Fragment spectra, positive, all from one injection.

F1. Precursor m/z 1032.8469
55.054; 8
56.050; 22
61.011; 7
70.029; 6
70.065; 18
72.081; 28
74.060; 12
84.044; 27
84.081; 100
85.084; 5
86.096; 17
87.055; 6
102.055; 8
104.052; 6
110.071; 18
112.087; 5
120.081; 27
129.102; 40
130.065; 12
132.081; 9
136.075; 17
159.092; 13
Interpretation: Low-mass fragments fit 159.092 C10H11N2+, 136.075 C8H10NO+, 132.081 C9H10N+, 130.065 C9H8N+, 129.102 C6H13N2O+, 120.081 C8H10N+, 112.087 C5H10N3+, 110.071 C5H8N3+, 102.055 C4H8NO2+, 87.055 C3H7N2O+, 86.096 C5H12N+, 84.081 C5H10N+, 84.044 C4H6NO+, 74.060 C3H8NO+, 72.081 C4H10N+, 70.065 C4H8N+, 70.029 C3H4NO+, 56.050 C3H6N+, 55.054 C4H7+. No formula scored well. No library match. Retention time: 4.4 min.

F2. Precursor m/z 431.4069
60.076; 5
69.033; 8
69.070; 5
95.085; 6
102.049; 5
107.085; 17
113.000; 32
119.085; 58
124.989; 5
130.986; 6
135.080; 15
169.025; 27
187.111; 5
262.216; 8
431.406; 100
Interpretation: Low-mass fragments fit 135.080 C9H11O+, 119.085 C9H11+, 107.085 C8H11+, 95.085 C7H11+, 69.070 C5H9+, 69.033 C4H5O+. No formula scored well. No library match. Retention time: 6.8 min.

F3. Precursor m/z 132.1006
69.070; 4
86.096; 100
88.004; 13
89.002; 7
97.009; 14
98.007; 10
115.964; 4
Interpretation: Neutral losses: CH2O2 to 86.096. Low-mass fragments fit 86.096 C5H12N+. No formula scored well. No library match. Retention time: 6.7 min.

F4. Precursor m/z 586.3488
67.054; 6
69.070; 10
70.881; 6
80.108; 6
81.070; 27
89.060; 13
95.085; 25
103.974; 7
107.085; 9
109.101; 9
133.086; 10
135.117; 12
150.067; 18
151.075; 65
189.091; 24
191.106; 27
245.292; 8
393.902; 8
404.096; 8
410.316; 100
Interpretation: Neutral losses: C6H8O6 to 410.316. Low-mass fragments fit 151.075 C9H11O2+, 135.117 C10H15+, 133.086 C6H13O3+, 109.101 C8H13+, 107.085 C8H11+, 95.085 C7H11+, 89.060 C4H9O2+, 81.070 C6H9+, 69.070 C5H9+, 67.054 C5H7+. Tentative formulas, best first: C30H53NO8P+ (score 0.26, explains 83%). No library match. Retention time: 8.7 min.

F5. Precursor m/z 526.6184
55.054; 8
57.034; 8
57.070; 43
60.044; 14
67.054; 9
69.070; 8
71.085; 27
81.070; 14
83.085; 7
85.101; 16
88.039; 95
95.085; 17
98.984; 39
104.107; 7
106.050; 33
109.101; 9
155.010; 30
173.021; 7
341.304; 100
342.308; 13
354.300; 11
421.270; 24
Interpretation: Low-mass fragments fit 109.101 C8H13+, 106.050 C3H8NO3+, 104.107 C5H14NO+, 95.085 C7H11+, 88.039 C3H6NO2+, 85.101 C6H13+, 83.085 C6H11+, 81.070 C6H9+, 71.085 C5H11+, 69.070 C5H9+, 67.054 C5H7+, 60.044 C2H6NO+, 57.070 C4H9+, 57.034 C3H5O+, 55.054 C4H7+. No formula scored well. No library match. Retention time: 7.3 min.

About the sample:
Organism or sample type: Mus musculus
Instrument: Q Exactive
Extract: 70% methanol
Genotype: wild type
Material: jejunum
Title: BAAT knockout mouse metabolome
Keywords: Mouse, bile acid, BAAT
